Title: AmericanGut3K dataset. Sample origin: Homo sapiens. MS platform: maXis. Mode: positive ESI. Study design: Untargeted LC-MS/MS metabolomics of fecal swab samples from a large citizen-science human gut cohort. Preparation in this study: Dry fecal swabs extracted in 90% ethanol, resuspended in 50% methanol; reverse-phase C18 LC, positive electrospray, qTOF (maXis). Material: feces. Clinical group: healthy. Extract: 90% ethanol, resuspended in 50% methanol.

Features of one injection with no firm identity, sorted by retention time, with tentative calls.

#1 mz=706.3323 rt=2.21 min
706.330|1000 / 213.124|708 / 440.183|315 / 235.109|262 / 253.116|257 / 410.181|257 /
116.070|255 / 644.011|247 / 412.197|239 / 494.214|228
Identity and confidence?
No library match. Formula candidates: C38H48N3O10+ (91% of fragment height). Small ions: 116.070 C5H10NO2+.

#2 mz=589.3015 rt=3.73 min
343.166|1000 "C19H23N2O4+" / 589.309|192 / 344.169|160 / 345.174|48 / 465.224|45 "C28H33O6+" / 211.122|36
What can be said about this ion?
Tentatively C=CC1=C(C)C(CC2=NC(=Cc3[nH]c(CC4NC(=O)C(C)=C4CC)c(C)c3CCC(=O)O)C(CCC(=O)O)=C2C)NC1=O (C33H40N4O6, [M+H]+).
Possible structures for C33H40N4O6 [M+H]+ (probability): C=CC1=C(C)C(CC2=NC(=Cc3[nH]c(CC4NC(=O)C(C)=C4CC)c(C)c3CCC(=O)O)C(CCC(=O)O)=C2C)NC1=O 58%; not listed 42%

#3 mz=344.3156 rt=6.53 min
326.305|1000 "C20H40NO2+" / 327.308|272 / 284.294|219 "C18H38NO+" / 308.294|193 "C20H38NO+" / 266.285|174 "C18H36N+" / 344.320|125 /
81.069|123 "C6H9+" / 111.117|97 "C8H15+" / 97.109|68 / 143.051|59
What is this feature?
Likely the lipid Cer 20:0;O2 (C20H41NO3, [M+H]+).

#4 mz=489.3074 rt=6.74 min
255.232|1000 "C16H31O2+" / 489.304|932 "precursor" / 487.362|464 / 227.203|133 / 256.239|122 / 486.267|96 /
89.061|95 / 133.086|84 / 413.296|74 / 233.230|63
What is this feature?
Tentative composition C25H45O9+. This spectrum alone may not be enough to confirm it.

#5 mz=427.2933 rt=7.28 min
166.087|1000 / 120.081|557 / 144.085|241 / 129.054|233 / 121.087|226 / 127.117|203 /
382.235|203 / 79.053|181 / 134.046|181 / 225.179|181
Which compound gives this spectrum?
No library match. No formula scored well. Precursor loses C2H7N to 382.235. Small ions: 166.087 C9H12NO2+, 120.081 C8H10N+, 79.053 C6H7+.
